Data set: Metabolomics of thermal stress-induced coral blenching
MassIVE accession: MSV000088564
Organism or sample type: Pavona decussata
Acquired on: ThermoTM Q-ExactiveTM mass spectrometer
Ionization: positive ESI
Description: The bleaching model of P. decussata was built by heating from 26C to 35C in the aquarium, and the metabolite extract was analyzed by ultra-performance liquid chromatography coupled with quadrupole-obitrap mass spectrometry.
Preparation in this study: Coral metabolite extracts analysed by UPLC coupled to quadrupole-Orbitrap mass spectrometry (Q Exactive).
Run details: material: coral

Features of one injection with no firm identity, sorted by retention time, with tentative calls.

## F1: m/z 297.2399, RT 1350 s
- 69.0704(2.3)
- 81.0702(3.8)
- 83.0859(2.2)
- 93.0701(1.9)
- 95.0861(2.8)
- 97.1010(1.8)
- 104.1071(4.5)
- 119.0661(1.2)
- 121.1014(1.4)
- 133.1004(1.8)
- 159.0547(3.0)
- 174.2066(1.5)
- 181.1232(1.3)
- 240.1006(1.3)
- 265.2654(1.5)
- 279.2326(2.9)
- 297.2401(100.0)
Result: The ion is C16H34NaO3+. Another ion of the same compound would help confirm this.

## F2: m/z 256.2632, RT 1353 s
- 57.0705(7.4) <C4H9+>
- 60.0450(100.0) <C2H6NO+>
- 71.0858(7.4) <C5H11+>
- 97.1015(3.2)
- 256.2627(15.7) <precursor>
Result: Likely N-tetradecylacetamide, CCCCCCCCCCCCCCNC(C)=O or a close isomer (C16H33NO, [M+H]+). Confidence 0.73.
Possible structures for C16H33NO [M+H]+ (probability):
- N-tetradecylacetamide, CCCCCCCCCCCCCCNC(C)=O, p=73%
- other, p=27%

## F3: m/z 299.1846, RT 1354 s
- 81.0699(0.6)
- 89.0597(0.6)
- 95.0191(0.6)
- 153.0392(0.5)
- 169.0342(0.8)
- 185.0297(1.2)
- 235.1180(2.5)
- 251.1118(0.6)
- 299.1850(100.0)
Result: By mass alone: 89.0597 C4H9O2+, 81.0699 C6H9+. Commonly read as 89.0597 (polyethylene glycol unit), though other structures fit.

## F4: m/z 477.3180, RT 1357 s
- 53.0329(1.9)
- 53.0356(5.4)
- 57.0706(1.6)
- 83.0860(1.3)
- 86.0969(4.1)
- 89.0601(1.8)
- 95.0860(1.5)
- 97.1012(1.6)
- 104.1073(2.4)
- 105.0698(1.5)
- 133.0861(1.4)
- 314.2769(2.3)
- 442.2926(1.3)
- 445.2922(42.1) <C25H42NaO5+ (loss of CH4O)>
- 446.2974(3.6)
- 447.3083(3.5) <C25H44NaO5+ (loss of CH2O)>
- 477.3187(100.0) <precursor>
Result: Likely formula C26H46O6 ([M+Na]+, ion C26H46NaO6+). Confidence 0.89.
Possible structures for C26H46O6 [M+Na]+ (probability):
- COC(=O)CC1C=CC(CCCCCCCCCCCCCCCCC(C)=O)(OC)OO1 (in silico), p=10%
- COC(=O)CC1OC(C(C)CC=CC(C)CC2(C)OC2C(C)C(OC)C(C)O)CCC1C, p=6%
- other, p=84%

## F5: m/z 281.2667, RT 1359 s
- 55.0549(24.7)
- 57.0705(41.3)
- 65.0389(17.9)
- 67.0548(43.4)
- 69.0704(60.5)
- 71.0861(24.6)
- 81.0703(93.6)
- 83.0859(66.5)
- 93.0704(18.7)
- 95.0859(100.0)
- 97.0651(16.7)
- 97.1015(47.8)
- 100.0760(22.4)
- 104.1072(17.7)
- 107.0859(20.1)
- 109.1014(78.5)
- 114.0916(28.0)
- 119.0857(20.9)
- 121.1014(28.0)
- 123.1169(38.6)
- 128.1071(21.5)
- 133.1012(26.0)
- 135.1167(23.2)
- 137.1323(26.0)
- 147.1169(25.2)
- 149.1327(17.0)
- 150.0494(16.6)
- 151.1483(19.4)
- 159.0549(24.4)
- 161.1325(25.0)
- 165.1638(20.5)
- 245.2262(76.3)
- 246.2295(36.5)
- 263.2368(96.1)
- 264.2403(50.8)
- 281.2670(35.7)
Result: A weak lead: FA 18:2 amide, C18H33NO, [M+H]+. What was isolated is the M+1 isotope of that ion. Confidence 0.62.

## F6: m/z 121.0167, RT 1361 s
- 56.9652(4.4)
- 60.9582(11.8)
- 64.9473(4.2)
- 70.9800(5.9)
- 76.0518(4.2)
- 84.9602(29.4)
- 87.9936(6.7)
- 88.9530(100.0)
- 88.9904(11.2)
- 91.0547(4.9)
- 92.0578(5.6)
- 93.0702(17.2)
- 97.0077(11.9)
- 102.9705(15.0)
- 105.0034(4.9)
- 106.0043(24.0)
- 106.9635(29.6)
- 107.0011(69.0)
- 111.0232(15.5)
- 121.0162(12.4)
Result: Neutral losses: CH4O to 88.9904.

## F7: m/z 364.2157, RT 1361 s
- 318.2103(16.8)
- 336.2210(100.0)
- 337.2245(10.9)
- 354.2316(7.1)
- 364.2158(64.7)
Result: Neutral losses: CO to 336.2210, CH2O2 to 318.2103. Formula candidates: C17H34NO5S+ 0.10.

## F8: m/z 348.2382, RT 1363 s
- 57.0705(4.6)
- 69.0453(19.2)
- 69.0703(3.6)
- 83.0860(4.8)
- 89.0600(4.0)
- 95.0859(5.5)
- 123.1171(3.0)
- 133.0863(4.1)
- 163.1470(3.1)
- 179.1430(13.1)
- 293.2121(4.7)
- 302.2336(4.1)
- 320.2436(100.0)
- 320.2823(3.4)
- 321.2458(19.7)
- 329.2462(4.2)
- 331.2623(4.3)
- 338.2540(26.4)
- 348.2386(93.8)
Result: Neutral losses: CO to 320.2436. By mass alone: 95.0859 C7H11+, 69.0453 C3H5N2+. Formula candidates: C17H34NO6+ 0.46.

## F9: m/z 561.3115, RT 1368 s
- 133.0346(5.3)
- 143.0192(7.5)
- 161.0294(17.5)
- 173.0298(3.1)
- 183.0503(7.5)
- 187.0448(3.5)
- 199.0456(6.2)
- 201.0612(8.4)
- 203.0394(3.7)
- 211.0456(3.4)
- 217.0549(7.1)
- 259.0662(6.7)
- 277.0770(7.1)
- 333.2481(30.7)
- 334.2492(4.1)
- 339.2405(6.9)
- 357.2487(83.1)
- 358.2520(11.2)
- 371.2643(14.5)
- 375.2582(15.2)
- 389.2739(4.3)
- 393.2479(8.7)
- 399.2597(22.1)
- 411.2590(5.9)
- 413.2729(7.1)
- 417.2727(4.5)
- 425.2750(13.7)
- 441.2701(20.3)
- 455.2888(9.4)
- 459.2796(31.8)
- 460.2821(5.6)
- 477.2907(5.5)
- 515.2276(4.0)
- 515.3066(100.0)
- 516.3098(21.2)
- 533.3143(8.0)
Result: Neutral losses: CH2O2 to 515.3066, C6H10O5 to 399.2597.

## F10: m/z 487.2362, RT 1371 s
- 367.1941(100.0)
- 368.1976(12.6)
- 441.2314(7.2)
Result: Formula candidates: C24H39O8S+ 0.38.

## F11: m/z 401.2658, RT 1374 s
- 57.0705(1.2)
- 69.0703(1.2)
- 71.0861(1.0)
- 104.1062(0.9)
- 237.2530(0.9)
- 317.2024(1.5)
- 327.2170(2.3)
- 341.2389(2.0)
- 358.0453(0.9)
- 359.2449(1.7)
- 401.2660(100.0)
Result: The ion is C23H38NaO4+. Another ion of the same compound would help confirm this.

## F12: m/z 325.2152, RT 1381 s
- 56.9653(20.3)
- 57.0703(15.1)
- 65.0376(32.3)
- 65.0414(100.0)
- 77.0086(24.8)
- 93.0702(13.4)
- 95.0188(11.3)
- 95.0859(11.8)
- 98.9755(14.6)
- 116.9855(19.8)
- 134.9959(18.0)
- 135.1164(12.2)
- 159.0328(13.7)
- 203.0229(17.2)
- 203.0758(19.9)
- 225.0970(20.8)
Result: Best ion formula, uncertain: C22H29O2+. This scan alone may not settle the call.

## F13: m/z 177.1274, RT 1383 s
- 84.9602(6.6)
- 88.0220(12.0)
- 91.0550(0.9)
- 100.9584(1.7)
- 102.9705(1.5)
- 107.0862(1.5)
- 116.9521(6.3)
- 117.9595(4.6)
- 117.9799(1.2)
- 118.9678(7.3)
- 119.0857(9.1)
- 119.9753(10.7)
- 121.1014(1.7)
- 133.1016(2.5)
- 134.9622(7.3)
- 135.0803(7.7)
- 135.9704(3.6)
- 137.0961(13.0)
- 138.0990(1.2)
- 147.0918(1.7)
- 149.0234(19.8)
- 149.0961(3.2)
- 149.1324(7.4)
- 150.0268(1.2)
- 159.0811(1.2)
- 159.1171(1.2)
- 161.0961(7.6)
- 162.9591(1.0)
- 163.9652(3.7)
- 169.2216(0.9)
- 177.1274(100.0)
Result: Best ion formula, uncertain: C12H17O+. The call may need more than this one scan.

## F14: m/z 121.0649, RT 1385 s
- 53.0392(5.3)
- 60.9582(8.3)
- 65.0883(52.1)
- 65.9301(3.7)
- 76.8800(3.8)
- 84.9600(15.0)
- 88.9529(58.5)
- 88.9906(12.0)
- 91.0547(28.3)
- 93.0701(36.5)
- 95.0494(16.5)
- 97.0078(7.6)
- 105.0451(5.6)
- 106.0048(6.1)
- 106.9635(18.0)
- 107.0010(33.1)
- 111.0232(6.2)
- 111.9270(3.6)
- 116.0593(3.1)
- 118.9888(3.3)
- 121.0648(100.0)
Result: The ion is C8H9O+. Some main peaks are unassigned, so the spectrum may be mixed.

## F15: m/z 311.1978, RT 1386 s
- 69.0705(6.0) <C5H9+>
- 71.0858(7.5) <C5H11+>
- 83.0857(6.1) <C6H11+>
- 85.1015(4.0) <C6H13+>
- 97.1015(5.8) <C7H13+>
- 139.0627(4.0)
- 185.7808(4.7)
- 186.1176(4.6)
- 311.1982(100.0) <precursor>
Result: Best ion formula, uncertain: C19H28NaO2+. Another ion of the same compound would help confirm this. Confidence 0.86.

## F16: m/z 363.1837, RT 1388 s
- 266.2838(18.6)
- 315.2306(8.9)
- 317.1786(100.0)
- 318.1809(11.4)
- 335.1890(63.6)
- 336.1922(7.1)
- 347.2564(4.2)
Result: Neutral losses: CO to 335.1890, CH2O2 to 317.1786. Formula candidates: C20H28ClN2O2+ 0.44.
